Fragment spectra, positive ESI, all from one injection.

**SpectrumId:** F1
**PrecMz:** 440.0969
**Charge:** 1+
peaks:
(440.097 100%) C22H18NO9+ precursor
(240.065 14%) C14H10NO3+
(378.096 11%) C21H16NO6+ (CH2O3 lost)
(337.062 5%)
(139.039 4%) C7H7O3+
(163.038 4%) C9H7O3+
(258.075 3%) C14H12NO4+ (C8H6O5 lost)
(391.843 3%)
(172.883 3%)
(176.041 3%)
(83.014 3%)
(104.888 2%)
(72.991 2%) C2HO3+
Result: Best ion formula, uncertain: C22H18NO9+. RT = 186 s

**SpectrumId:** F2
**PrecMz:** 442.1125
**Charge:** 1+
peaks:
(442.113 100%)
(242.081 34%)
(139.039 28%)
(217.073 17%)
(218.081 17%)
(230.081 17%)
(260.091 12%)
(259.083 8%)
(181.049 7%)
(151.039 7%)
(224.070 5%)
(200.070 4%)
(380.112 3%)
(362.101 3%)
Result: Reads as calcium adduct ion (CaC16H24N3O9+). RT = 199 s

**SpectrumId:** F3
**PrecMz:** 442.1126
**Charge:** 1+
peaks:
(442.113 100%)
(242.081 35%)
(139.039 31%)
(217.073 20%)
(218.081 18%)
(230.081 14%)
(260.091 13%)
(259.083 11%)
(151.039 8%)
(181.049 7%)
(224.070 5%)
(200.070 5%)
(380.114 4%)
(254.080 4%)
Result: Reads as calcium adduct ion (CaC16H24N3O9+). RT = 195 s

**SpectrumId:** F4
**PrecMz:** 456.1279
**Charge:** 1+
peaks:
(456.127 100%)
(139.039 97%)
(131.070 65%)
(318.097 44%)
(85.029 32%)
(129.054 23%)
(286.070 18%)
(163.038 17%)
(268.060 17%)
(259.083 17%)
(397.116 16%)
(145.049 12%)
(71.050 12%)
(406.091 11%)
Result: Low-mass fragments fit 85.029 C4H5O2+, 71.050 C4H7O+. Candidate ion formulas, none certain: C23H22NO9+ 0.35. RT = 182 s

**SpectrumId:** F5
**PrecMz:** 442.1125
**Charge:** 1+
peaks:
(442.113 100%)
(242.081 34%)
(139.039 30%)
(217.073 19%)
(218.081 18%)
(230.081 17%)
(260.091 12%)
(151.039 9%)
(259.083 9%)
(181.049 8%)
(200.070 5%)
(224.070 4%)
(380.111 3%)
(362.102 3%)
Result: Reads as calcium adduct ion (CaC16H24N3O9+). RT = 197 s

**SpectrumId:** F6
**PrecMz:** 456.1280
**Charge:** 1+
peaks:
(139.039 100%) C7H7O3+
(456.128 85%) C23H22NO9+ precursor
(318.096 39%) C16H16NO6+ (C7H6O3 lost)
(268.060 19%) C15H10NO4+ (C8H12O5 lost)
(438.117 18%) C23H20NO8+ (H2O lost)
(286.070 17%) C15H12NO5+ (C8H10O4 lost)
(163.039 17%) C9H7O3+
(259.084 15%) C14H13NO4+•
(397.116 12%) C21H19NO7+•
(406.090 11%) C22H16NO7+ (CH6O2 lost)
(256.060 9%) C14H10NO4+
(300.085 9%) C16H14NO5+ (C7H8O4 lost)
(258.075 7%) C14H12NO4+ (C9H10O5 lost)
(410.124 6%) C22H20NO7+ (CH2O2 lost)
Result: Best ion formula, uncertain: C23H22NO9+. RT = 190 s

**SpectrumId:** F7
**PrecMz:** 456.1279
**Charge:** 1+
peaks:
(139.039 100%) C7H7O3+
(456.128 97%) C23H22NO9+ precursor
(318.096 37%) C16H16NO6+ (C7H6O3 lost)
(286.071 22%) C15H12NO5+ (C8H10O4 lost)
(268.060 19%) C15H10NO4+ (C8H12O5 lost)
(397.116 19%) C21H19NO7+•
(259.084 16%) C14H13NO4+•
(163.039 15%) C9H7O3+
(406.091 12%) C22H16NO7+ (CH6O2 lost)
(256.060 11%) C14H10NO4+
(240.065 9%) C14H10NO3+
(258.076 9%) C14H12NO4+ (C9H10O5 lost)
(378.096 8%) C21H16NO6+ (C2H6O3 lost)
(300.086 7%) C16H14NO5+ (C7H8O4 lost)
Result: Best ion formula, uncertain: C23H22NO9+. RT = 194 s

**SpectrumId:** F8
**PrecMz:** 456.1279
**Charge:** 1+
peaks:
(456.128 100%) C23H22NO9+ precursor
(139.039 100%) C7H7O3+
(318.096 44%) C16H16NO6+ (C7H6O3 lost)
(286.070 21%) C15H12NO5+ (C8H10O4 lost)
(268.060 18%) C15H10NO4+ (C8H12O5 lost)
(397.115 18%) C21H19NO7+•
(163.039 17%) C9H7O3+
(259.084 14%) C14H13NO4+•
(256.060 12%) C14H10NO4+
(240.065 11%) C14H10NO3+
(406.093 10%) C22H16NO7+ (CH6O2 lost)
(258.076 9%) C14H12NO4+ (C9H10O5 lost)
(298.071 8%) C16H12NO5+ (C7H10O4 lost)
(424.100 7%) C22H18NO8+ (CH4O lost)
Result: Best ion formula, uncertain: C23H22NO9+. RT = 195 s

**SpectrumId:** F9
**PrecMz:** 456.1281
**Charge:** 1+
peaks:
(139.039 100%) C7H7O3+
(456.127 92%) C23H22NO9+ precursor
(131.070 41%) C6H11O3+
(318.096 41%) C16H16NO6+ (C7H6O3 lost)
(286.071 23%) C15H12NO5+ (C8H10O4 lost)
(268.060 20%) C15H10NO4+ (C8H12O5 lost)
(397.115 17%) C21H19NO7+•
(163.039 16%) C9H7O3+
(259.083 14%) C14H13NO4+•
(85.029 12%) C4H5O2+
(129.055 10%) C6H9O3+
(113.060 10%) C6H9O2+
(406.091 9%) C22H16NO7+ (CH6O2 lost)
(71.050 9%) C4H7O+
Result: Best ion formula, uncertain: C23H22NO9+. This ion alone may not settle the call. RT = 187 s

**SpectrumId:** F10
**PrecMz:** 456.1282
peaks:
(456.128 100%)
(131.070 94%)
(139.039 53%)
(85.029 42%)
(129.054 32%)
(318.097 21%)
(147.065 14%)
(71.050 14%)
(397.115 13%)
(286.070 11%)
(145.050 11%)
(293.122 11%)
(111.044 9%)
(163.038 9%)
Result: Low-mass fragments fit 111.044 C6H7O2+, 85.029 C4H5O2+, 71.050 C4H7O+. Candidate ion formulas, none certain: C23H22NO9+ 0.39. RT = 185 s

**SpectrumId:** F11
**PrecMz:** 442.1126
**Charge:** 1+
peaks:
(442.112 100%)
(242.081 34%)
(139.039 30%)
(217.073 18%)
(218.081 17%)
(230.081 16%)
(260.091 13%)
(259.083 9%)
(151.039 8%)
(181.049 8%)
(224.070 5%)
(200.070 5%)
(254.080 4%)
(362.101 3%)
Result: Reads as calcium adduct ion (CaC16H24N3O9+). RT = 196 s

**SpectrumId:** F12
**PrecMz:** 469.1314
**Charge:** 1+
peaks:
(469.131 100%) C19H26NaO12+ precursor
(407.132 12%) C18H24NaO9+ (CH2O3 lost)
(139.039 12%) C7H7O3+
(409.111 4%) C17H22NaO10+ (C2H4O2 lost)
(127.039 3%) C6H7O3+
(247.133 3%) C15H19O3+
(174.901 3%)
(181.874 3%)
(183.179 3%)
(205.050 3%) C11H9O4+
(232.898 3%)
(131.067 2%)
(75.888 2%)
Result: Best ion formula, uncertain: C19H26NaO12+. This scan alone may not settle the call. RT = 182 s.
Candidates for C19H26O12 [M+Na]+, with the chance of each: Gaultherin, COC(=O)c1ccccc1OC1OC(COC2OCC(O)C(O)C2O)C(O)C(O)C1O (0.10); Bungeiside D, CC(=O)c1ccc(OC2OC(COC3OCC(O)C(O)C3O)C(O)C(O)C2O)cc1O (0.04); Cinnacasolide A, COC(=O)c1cccc(OC2OC(COC3OCC(O)(CO)C3O)C(O)C(O)C2O)c1 (0.04); other (0.82)

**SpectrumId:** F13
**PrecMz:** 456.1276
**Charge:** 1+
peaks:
(456.128 100%) C23H22NO9+ precursor
(139.039 99%) C7H7O3+
(318.097 39%) C16H16NO6+ (C7H6O3 lost)
(286.071 21%) C15H12NO5+ (C8H10O4 lost)
(268.060 21%) C15H10NO4+ (C8H12O5 lost)
(163.039 18%) C9H7O3+
(397.115 15%) C21H19NO7+•
(259.084 15%) C14H13NO4+•
(406.091 12%) C22H16NO7+ (CH6O2 lost)
(256.061 11%) C14H10NO4+
(258.075 10%) C14H12NO4+ (C9H10O5 lost)
(240.065 9%) C14H10NO3+
(300.086 8%) C16H14NO5+ (C7H8O4 lost)
(298.069 8%)
Result: Best ion formula, uncertain: C23H22NO9+. RT = 196 s

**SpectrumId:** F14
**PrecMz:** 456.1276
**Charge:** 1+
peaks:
(139.039 100%) C7H7O3+
(456.128 89%) C23H22NO9+ precursor
(318.097 45%) C16H16NO6+ (C7H6O3 lost)
(268.060 21%) C15H10NO4+ (C8H12O5 lost)
(286.070 20%) C15H12NO5+ (C8H10O4 lost)
(163.039 19%) C9H7O3+
(397.115 18%) C21H19NO7+•
(259.084 17%) C14H13NO4+•
(256.060 13%) C14H10NO4+
(406.092 10%) C22H16NO7+ (CH6O2 lost)
(240.065 8%) C14H10NO3+
(258.075 7%) C14H12NO4+ (C9H10O5 lost)
(298.069 7%) C16H12NO5+ (C7H10O4 lost)
(300.085 6%) C16H14NO5+ (C7H8O4 lost)
Result: Best ion formula, uncertain: C23H22NO9+. RT = 199 s

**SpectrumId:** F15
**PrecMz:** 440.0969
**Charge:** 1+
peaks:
(440.097 100%) C22H18NO9+ precursor
(240.065 14%) C14H10NO3+
(378.096 13%) C21H16NO6+ (CH2O3 lost)
(163.039 4%) C9H7O3+
(337.060 3%) C18H11NO6+•
(337.024 3%)
(139.039 3%) C7H7O3+
(258.075 3%) C14H12NO4+ (C8H6O5 lost)
(267.780 1%)
Result: Best ion formula, uncertain: C22H18NO9+. RT = 183 s

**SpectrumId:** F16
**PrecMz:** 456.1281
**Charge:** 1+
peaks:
(139.039 100%) C7H7O3+
(456.127 94%) C23H22NO9+ precursor
(318.096 35%) C16H16NO6+ (C7H6O3 lost)
(286.071 23%) C15H12NO5+ (C8H10O4 lost)
(259.084 19%) C14H13NO4+•
(268.060 17%) C15H10NO4+ (C8H12O5 lost)
(397.116 17%) C21H19NO7+•
(163.039 14%) C9H7O3+
(406.092 11%) C22H16NO7+ (CH6O2 lost)
(240.064 9%) C14H10NO3+
(256.061 9%) C14H10NO4+
(298.070 8%) C16H12NO5+ (C7H10O4 lost)
(424.100 7%)
(244.058 6%)
Result: Best ion formula, uncertain: C23H22NO9+. RT = 178 s

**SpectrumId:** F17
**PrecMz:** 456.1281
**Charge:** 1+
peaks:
(139.039 100%) C7H7O3+
(456.128 93%) C23H22NO9+ precursor
(318.096 37%) C16H16NO6+ (C7H6O3 lost)
(286.071 24%) C15H12NO5+ (C8H10O4 lost)
(163.039 21%) C9H7O3+
(268.060 20%) C15H10NO4+ (C8H12O5 lost)
(259.083 18%) C14H13NO4+•
(397.114 14%) C21H19NO7+•
(406.092 12%) C22H16NO7+ (CH6O2 lost)
(131.070 11%) C6H11O3+
(240.065 8%) C14H10NO3+
(300.085 7%) C16H14NO5+ (C7H8O4 lost)
(256.061 7%) C14H10NO4+
(244.059 6%) C13H10NO4+
Result: Best ion formula, uncertain: C23H22NO9+. RT = 179 s

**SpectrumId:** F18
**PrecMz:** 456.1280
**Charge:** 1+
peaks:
(139.039 100%) C7H7O3+
(456.128 91%) C23H22NO9+ precursor
(318.097 39%) C16H16NO6+ (C7H6O3 lost)
(286.071 22%) C15H12NO5+ (C8H10O4 lost)
(259.083 20%) C14H13NO4+•
(268.060 18%) C15H10NO4+ (C8H12O5 lost)
(163.039 16%) C9H7O3+
(397.115 14%) C21H19NO7+•
(256.059 12%) C14H10NO4+
(406.091 10%) C22H16NO7+ (CH6O2 lost)
(240.066 10%) C14H10NO3+
(258.075 8%) C14H12NO4+ (C9H10O5 lost)
(300.086 7%) C16H14NO5+ (C7H8O4 lost)
(378.097 6%) C21H16NO6+ (C2H6O3 lost)
Result: Best ion formula, uncertain: C23H22NO9+. RT = 192 s

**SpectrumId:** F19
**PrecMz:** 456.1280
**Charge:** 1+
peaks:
(139.039 100%) C7H7O3+
(456.127 85%) C23H22NO9+ precursor
(318.096 39%) C16H16NO6+ (C7H6O3 lost)
(268.059 23%) C15H10NO4+ (C8H12O5 lost)
(259.083 21%) C14H13NO4+•
(163.039 21%) C9H7O3+
(286.070 20%) C15H12NO5+ (C8H10O4 lost)
(397.115 14%) C21H19NO7+•
(131.070 11%) C6H11O3+
(256.060 10%) C14H10NO4+
(406.091 9%) C22H16NO7+ (CH6O2 lost)
(240.065 8%) C14H10NO3+
(424.102 8%) C22H18NO8+ (CH4O lost)
(300.085 8%) C16H14NO5+ (C7H8O4 lost)
Result: Best ion formula, uncertain: C23H22NO9+. RT = 189 s

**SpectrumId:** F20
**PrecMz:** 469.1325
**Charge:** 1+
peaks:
(469.131 100%) C21H25O12+ precursor
(139.039 87%) C7H7O3+
(289.069 19%) C15H13O6+ (C6H12O6 lost)
(407.132 17%) C20H23O9+ (CH2O3 lost)
(181.049 7%) C9H9O4+
(163.039 5%) C9H7O3+
(307.080 5%) C15H15O7+ (C6H10O5 lost)
(421.755 4%)
(247.132 4%) C15H19O3+
(325.087 4%)
(381.886 4%)
(85.029 3%)
(189.090 3%)
(161.136 3%)
Result: Best ion formula, uncertain: C21H25O12+. RT = 191 s

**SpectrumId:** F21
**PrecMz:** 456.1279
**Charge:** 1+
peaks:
(139.039 100%) C7H7O3+
(456.127 87%) C23H22NO9+ precursor
(318.097 45%) C16H16NO6+ (C7H6O3 lost)
(268.060 18%) C15H10NO4+ (C8H12O5 lost)
(163.038 17%) C9H7O3+
(286.071 16%) C15H12NO5+ (C8H10O4 lost)
(397.112 13%)
(259.084 12%) C14H13NO4+•
(406.093 11%) C22H16NO7+ (CH6O2 lost)
(337.050 10%)
(256.060 9%) C14H10NO4+
(240.065 9%) C14H10NO3+
(258.076 7%) C14H12NO4+ (C9H10O5 lost)
(337.014 7%)
Result: Best ion formula, uncertain: C23H22NO9+. RT = 177 s

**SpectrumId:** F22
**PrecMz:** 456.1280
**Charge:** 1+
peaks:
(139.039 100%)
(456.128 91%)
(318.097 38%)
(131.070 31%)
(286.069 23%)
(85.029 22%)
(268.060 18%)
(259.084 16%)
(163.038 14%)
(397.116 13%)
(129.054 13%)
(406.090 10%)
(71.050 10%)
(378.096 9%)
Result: Low-mass fragments fit 85.029 C4H5O2+, 71.050 C4H7O+. Candidate ion formulas, none certain: C23H22NO9+ 0.43. RT = 181 s

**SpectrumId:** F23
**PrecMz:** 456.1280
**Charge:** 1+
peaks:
(139.039 100%) C7H7O3+
(456.128 89%) C23H22NO9+ precursor
(318.096 35%) C16H16NO6+ (C7H6O3 lost)
(286.070 23%) C15H12NO5+ (C8H10O4 lost)
(131.070 20%) C6H11O3+
(268.060 20%) C15H10NO4+ (C8H12O5 lost)
(397.114 19%) C21H19NO7+•
(259.083 15%) C11H15O7+ (C12H7NO2 lost)
(406.094 14%) C22H16NO7+ (CH6O2 lost)
(163.039 14%) C9H7O3+
(258.075 13%) C14H12NO4+ (C9H10O5 lost)
(85.029 12%) C4H5O2+
(256.060 10%) C14H10NO4+
(300.087 9%) C16H14NO5+ (C7H8O4 lost)
Result: Best ion formula, uncertain: C23H22NO9+. RT = 180 s

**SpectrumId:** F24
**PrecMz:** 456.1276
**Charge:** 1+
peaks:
(456.127 100%) C23H22NO9+ precursor
(139.039 99%) C7H7O3+
(318.096 48%) C16H16NO6+ (C7H6O3 lost)
(286.070 22%) C15H12NO5+ (C8H10O4 lost)
(268.061 21%) C15H10NO4+ (C8H12O5 lost)
(397.114 20%) C21H19NO7+•
(337.061 14%)
(163.039 13%) C9H7O3+
(259.082 13%) C11H15O7+ (C12H7NO2 lost)
(300.085 12%) C16H14NO5+ (C7H8O4 lost)
(337.024 11%)
(298.071 10%) C16H12NO5+ (C7H10O4 lost)
(256.060 10%) C14H10NO4+
(240.064 9%) C14H10NO3+
Result: Best ion formula, uncertain: C23H22NO9+. RT = 174 s

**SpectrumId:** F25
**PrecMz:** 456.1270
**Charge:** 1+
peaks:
(139.039 100%) C7H7O3+
(456.129 93%) C23H22NO9+ precursor
(318.097 39%) C16H16NO6+ (C7H6O3 lost)
(286.070 19%) C15H12NO5+ (C8H10O4 lost)
(259.084 17%) C14H13NO4+•
(268.060 17%) C15H10NO4+ (C8H12O5 lost)
(163.039 15%) C9H7O3+
(397.115 15%) C21H19NO7+•
(256.060 12%) C14H10NO4+
(406.092 10%) C22H16NO7+ (CH6O2 lost)
(240.064 8%) C14H10NO3+
(244.059 7%) C13H10NO4+
(300.086 7%) C16H14NO5+ (C7H8O4 lost)
(424.100 7%) C22H18NO8+ (CH4O lost)
Result: Best ion formula, uncertain: C23H22NO9+. RT = 198 s

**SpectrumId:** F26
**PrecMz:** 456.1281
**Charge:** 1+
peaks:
(456.128 100%) C23H22NO9+ precursor
(139.039 98%) C7H7O3+
(318.096 41%) C16H16NO6+ (C7H6O3 lost)
(286.071 24%) C15H12NO5+ (C8H10O4 lost)
(259.083 20%) C14H13NO4+•
(397.115 20%) C21H19NO7+•
(163.039 18%) C9H7O3+
(268.060 17%) C15H10NO4+ (C8H12O5 lost)
(438.118 15%) C23H20NO8+ (H2O lost)
(406.089 12%)
(256.060 11%) C14H10NO4+
(300.085 11%) C16H14NO5+ (C7H8O4 lost)
(424.101 8%) C22H18NO8+ (CH4O lost)
(298.070 7%) C16H12NO5+ (C7H10O4 lost)
Result: Best ion formula, uncertain: C23H22NO9+. RT = 191 s

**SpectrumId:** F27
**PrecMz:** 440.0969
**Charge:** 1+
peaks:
(440.097 100%) C22H18NO9+ precursor
(240.065 15%) C14H10NO3+
(378.097 11%) C21H16NO6+ (CH2O3 lost)
(163.039 6%) C9H7O3+
(139.039 3%) C7H7O3+
(258.075 2%) C14H12NO4+ (C8H6O5 lost)
(404.075 1%) C22H14NO7+ (2 H2O lost)
(252.063 1%)
(209.188 1%)
(235.904 1%)
(70.052 1%)
(59.896 1%)
Result: Best ion formula, uncertain: C22H18NO9+. RT = 184 s

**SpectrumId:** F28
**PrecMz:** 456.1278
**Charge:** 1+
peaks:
(139.039 100%) C7H7O3+
(456.128 89%) C23H22NO9+ precursor
(318.096 42%) C16H16NO6+ (C7H6O3 lost)
(163.039 20%) C9H7O3+
(286.072 16%) C15H12NO5+ (C8H10O4 lost)
(268.060 15%) C15H10NO4+ (C8H12O5 lost)
(337.057 13%) C15H13O9+ (C8H9N lost)
(397.118 12%) C21H19NO7+•
(259.085 10%)
(406.094 10%) C22H16NO7+ (CH6O2 lost)
(256.062 9%) C14H10NO4+
(276.088 9%) C14H14NO5+ (C9H8O4 lost)
(337.021 8%)
(240.066 7%) C14H10NO3+
Result: Best ion formula, uncertain: C23H22NO9+. RT = 175 s

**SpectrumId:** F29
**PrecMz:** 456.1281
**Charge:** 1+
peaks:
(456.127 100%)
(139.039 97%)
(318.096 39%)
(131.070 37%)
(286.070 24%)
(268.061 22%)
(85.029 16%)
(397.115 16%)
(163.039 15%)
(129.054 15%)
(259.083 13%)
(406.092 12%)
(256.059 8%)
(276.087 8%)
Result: Low-mass fragments fit 85.029 C4H5O2+. Candidate ion formulas, none certain: C23H22NO9+ 0.36. RT = 186 s

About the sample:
Organism: Laurus nobilis
Mass spectrometer: Orbitrap Fusion
Run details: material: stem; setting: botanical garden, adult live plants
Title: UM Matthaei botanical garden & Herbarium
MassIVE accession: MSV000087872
